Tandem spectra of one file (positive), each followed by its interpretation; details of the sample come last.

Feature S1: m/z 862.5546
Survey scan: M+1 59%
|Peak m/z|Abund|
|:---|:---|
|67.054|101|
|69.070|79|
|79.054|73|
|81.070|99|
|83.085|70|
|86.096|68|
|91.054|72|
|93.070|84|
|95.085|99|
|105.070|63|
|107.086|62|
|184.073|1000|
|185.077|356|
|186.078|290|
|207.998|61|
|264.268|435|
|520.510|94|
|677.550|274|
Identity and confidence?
Low-mass fragments fit 107.086 C8H11+, 105.070 C8H9+, 95.085 C7H11+, 93.070 C7H9+, 91.054 C7H7+, 86.096 C5H12N+, 83.085 C6H11+, 81.070 C6H9+, 79.054 C6H7+, 69.070 C5H9+, 67.054 C5H7+. No formula scored well. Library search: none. Retention 16.5 min. Collision energy 27.5.

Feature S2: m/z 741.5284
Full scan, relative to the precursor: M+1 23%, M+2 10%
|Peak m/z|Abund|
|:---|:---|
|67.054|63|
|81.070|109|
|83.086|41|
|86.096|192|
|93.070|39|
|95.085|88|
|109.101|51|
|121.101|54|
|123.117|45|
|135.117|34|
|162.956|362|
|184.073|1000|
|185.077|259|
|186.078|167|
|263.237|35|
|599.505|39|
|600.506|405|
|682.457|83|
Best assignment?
Ion formula probably C41H75NO8P+. The selected precursor is its M+1 isotope peak. Confidence 0.78. Retention 16.4 min. Collision energy 27.5.

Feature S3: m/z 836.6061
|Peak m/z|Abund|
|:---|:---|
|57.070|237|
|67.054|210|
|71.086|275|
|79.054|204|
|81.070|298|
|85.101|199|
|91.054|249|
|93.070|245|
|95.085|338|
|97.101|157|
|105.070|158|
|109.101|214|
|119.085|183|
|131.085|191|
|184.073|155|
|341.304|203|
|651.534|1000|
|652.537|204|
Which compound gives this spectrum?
Low-mass fragments fit 131.085 C10H11+, 119.085 C9H11+, 109.101 C8H13+, 105.070 C8H9+, 97.101 C7H13+, 95.085 C7H11+, 93.070 C7H9+, 91.054 C7H7+, 85.101 C6H13+, 81.070 C6H9+, 79.054 C6H7+, 71.086 C5H11+, 67.054 C5H7+, 57.070 C4H9+. Possible markers: 91.054 (benzyl or tropylium). No formula scored well. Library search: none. The spectrum may be mixed. Retention 16.5 min. Collision energy 27.5.

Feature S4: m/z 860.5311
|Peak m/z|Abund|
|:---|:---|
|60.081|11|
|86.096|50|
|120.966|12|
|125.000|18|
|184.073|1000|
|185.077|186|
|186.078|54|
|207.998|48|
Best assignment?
Ion formula probably C46H78NNaO10P+. The selected precursor is its M+2 isotope peak. Confidence 0.73. The spectrum may be mixed. Retention 16.4 min. Collision energy 27.5.

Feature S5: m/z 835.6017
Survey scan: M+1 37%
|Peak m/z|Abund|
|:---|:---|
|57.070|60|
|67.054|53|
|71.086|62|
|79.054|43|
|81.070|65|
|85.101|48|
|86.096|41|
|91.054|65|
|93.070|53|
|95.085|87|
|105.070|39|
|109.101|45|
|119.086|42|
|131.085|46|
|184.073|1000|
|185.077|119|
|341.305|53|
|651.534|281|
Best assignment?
Likely the lipid PC 40:6 (C48H84NO8P, [M+H]+). The selected precursor is its M+1 isotope peak. Confidence 0.84. Retention 16.5 min. Collision energy 27.5.

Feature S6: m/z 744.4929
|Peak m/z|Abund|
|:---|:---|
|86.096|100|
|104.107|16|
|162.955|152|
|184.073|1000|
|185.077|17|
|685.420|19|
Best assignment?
Likely the lipid PC 30:0 (C38H76NO8P, [M+K]+). This ion alone may not settle the call. Confidence 0.76. Retention 16.3 min. Collision energy 27.5.
Peak assignments: 162.955 C2H5KO4P+ | 86.096 C5H12N+

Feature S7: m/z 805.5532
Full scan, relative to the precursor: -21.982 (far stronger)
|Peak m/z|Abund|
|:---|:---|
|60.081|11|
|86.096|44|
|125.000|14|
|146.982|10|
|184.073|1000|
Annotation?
Likely the lipid PC 38:7 (C46H78NO8P, [M+H]+). The selected precursor is its M+1 isotope peak. Confidence 0.80. Retention 16.5 min. Collision energy 27.5.

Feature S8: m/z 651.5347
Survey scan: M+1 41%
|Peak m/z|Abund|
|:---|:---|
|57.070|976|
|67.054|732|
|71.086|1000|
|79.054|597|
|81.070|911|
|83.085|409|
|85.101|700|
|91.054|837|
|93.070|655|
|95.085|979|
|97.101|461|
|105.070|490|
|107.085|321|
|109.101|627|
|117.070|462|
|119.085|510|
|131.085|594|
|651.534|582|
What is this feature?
Ion formula probably C43H71O4+. Retention 16.6 min. Collision energy 27.5.
Peak assignments: 651.534 C43H71O4+ precursor | 131.085 C10H11+ | 119.085 C9H11+ | 117.070 C9H9+ | 109.101 C8H13+ | 107.085 C8H11+ | 105.070 C8H9+ | 97.101 C7H13+ | 95.085 C7H11+ | 93.070 C7H9+ | 91.054 C7H7+ | 85.101 C6H13+ | 83.085 C6H11+ | 81.070 C6H9+ | 79.054 C6H7+ | 71.086 C5H11+ | 67.054 C5H7+ | 57.070 C4H9+

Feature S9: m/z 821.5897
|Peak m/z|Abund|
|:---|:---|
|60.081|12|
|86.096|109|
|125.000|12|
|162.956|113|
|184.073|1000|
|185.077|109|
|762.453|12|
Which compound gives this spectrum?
Ion formula probably C47H83NO8P+. Retention 16.6 min. Collision energy 27.5.

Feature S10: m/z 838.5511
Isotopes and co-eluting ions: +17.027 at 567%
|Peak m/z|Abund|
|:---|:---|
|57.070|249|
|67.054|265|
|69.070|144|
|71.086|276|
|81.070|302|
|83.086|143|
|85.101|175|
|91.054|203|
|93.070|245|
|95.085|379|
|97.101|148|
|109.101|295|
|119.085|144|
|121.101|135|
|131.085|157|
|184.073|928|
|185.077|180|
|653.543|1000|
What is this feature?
Low-mass fragments fit 131.085 C10H11+, 121.101 C9H13+, 119.085 C9H11+, 109.101 C8H13+, 97.101 C7H13+, 95.085 C7H11+, 93.070 C7H9+, 91.054 C7H7+, 85.101 C6H13+, 83.086 C6H11+, 81.070 C6H9+, 71.086 C5H11+, 69.070 C5H9+, 67.054 C5H7+, 57.070 C4H9+. Possible markers: 91.054 (benzyl or tropylium). No formula scored well. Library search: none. Retention 16.3 min. Collision energy 27.5.

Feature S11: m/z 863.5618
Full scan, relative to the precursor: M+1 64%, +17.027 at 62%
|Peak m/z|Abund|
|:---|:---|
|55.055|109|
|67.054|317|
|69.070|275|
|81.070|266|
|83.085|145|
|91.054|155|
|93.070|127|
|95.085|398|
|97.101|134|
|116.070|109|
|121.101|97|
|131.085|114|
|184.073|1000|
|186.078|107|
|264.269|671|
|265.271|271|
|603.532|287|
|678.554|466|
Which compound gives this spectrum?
Likely the lipid PS 42:7 (C48H80NO10P, [M+H]+). The selected precursor is its M+1 isotope peak. Confidence 0.86. Retention 16.5 min. Collision energy 27.5.

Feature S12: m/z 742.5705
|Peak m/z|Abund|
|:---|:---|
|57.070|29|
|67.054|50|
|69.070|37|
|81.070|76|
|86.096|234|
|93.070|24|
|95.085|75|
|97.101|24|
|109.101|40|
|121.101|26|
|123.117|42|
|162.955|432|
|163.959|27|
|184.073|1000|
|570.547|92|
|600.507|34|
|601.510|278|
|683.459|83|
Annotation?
Ion C42H81NO7P+, likely [M+H]+ of C42H80NO7P; structure open. Class: Glycerophospholipids. Confidence 0.81. The spectrum may be mixed. Retention 16.3 min. Collision energy 27.5.
Peak assignments: 570.547 C35H72NO4+ loss of C7H9O3P | 123.117 C9H15+ | 109.101 C8H13+ | 95.085 C7H11+ | 86.096 C5H12N+ | 81.070 C6H9+ | 67.054 C5H7+

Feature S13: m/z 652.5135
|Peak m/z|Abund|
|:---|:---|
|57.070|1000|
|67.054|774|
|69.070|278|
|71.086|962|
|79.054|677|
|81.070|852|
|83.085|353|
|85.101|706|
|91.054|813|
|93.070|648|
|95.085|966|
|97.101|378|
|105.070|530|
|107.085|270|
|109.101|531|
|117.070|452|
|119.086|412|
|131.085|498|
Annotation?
Tentative formulas, best first: C38H70NO7+, score 0.87. Under C38H70NO7+: main product ions: 131.085 C10H11+, 119.086 C9H11+, 117.070 C9H9+, 109.101 C8H13+, 107.085 C8H11+, 105.070 C8H9+, 97.101 C7H13+, 95.085 C7H11+, 93.070 C7H9+, 91.054 C7H7+, 85.101 C6H13+, 83.085 C6H11+, 81.070 C6H9+, 79.054 C6H7+, 71.086 C5H11+, 69.070 C5H9+, 67.054 C5H7+, 57.070 C4H9+. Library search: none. The spectrum may be mixed. Retention 16.6 min. Collision energy 27.5.

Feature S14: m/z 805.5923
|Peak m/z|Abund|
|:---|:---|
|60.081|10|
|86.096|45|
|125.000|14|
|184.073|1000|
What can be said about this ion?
Ion formula probably C47H83NO7P+. Retention 16.4 min. Collision energy 27.5.

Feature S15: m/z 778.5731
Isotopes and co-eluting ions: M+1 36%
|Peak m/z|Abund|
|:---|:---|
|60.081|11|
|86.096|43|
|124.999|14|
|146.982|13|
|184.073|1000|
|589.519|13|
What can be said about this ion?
Ion formula probably C45H81NO7P+. Confidence 0.81. Retention 16.4 min. Collision energy 27.5.
Peak assignments: 86.096 C5H12N+

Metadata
Mass spectrometer: Thermo Q Exactive Orbitrap
Sample metadata: run type: pooled QC; method: positive mode; treatment: High Fat Diet; material: Heart; chromatography: Reversed phase; Imtakt Cadenza CD-C18 (150 x 2.1mm, 3um); sample source: Heart
Dataset: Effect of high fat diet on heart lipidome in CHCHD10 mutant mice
